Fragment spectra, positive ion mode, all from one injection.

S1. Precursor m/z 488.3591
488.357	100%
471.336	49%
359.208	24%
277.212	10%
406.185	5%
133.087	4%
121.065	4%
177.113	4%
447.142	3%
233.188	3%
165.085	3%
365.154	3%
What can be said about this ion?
Ion formula C26H50NO7+; adduct and structure open. A better scan would help confirm this. Observed at 68 s.

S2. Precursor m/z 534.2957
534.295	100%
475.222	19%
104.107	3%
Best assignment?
Peaks explained: 475.222 C21H41KO7P+, 104.107 C5H14NO+. Tentatively the lipid LPC 16:0 (C24H50NO7P, [M+K]+). Observed at 94 s.

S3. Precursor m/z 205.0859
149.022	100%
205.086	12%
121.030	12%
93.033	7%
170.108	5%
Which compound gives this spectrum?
[M+H-H2O]+ of C12H14O4; probably Monobutyl phthalate, CCCCOC(=O)c1ccccc1C(=O)O or a near isomer. Class: Benzene and substituted derivatives. Observed at 80 s.
Ranked candidates for C12H14O4 [M+H-H2O]+: Monobutyl phthalate, CCCCOC(=O)c1ccccc1C(=O)O: 38%; none of these: 62%

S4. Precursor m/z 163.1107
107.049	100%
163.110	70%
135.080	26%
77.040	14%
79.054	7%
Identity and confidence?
Losses from the precursor: C2H4 to 135.080. Small ions: 107.049 C7H7O+, 79.054 C6H7+. Observed at 92 s.

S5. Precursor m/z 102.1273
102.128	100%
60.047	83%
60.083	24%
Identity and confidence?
Ion formula probably C6H16N+. Observed at 64 s.

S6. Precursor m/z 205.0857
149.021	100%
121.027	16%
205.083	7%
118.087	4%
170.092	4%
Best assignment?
Ion formula C12H13O3+; adduct and structure open. A better scan would help confirm this. Much of the strong signal is not assigned to this ion. Observed at 90 s.

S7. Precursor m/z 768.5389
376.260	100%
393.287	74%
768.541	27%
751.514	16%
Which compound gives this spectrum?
[2M+NH4]+ of C21H33N3O3; best candidate, uncertain: CC(C)(C)C(=O)Nc1cc(NC(=O)C(C)(C)C)cc(NC(=O)C(C)(C)C)c1. This ion alone may not settle the call. Observed at 42 s.

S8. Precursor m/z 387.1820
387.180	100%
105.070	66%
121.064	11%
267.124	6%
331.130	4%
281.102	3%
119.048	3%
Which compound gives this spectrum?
Fragments: 121.064 C8H9O+, 105.070 C8H9+. C22H27O6+; most likely C22H26O6 as [M+H]+. No structure assigned. Observed at 39 s.
Ranked candidates for C22H26O6 [M+H]+: Cc1ccc(C2OC3COC(c4ccc(C)cc4)OC3C(C(O)CO)O2)cc1: 51%; Cc1ccc(C2OCC(C(O)C(O)C3COC(c4ccc(C)cc4)O3)O2)cc1: 5%; none of these: 44%

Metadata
Organism or sample type: Mus musculus
Sample: time: 24 weeks of age; treatment: high-fat diet plus streptozotocin; material: dorsal root ganglia; strain: C57BL/6
Study: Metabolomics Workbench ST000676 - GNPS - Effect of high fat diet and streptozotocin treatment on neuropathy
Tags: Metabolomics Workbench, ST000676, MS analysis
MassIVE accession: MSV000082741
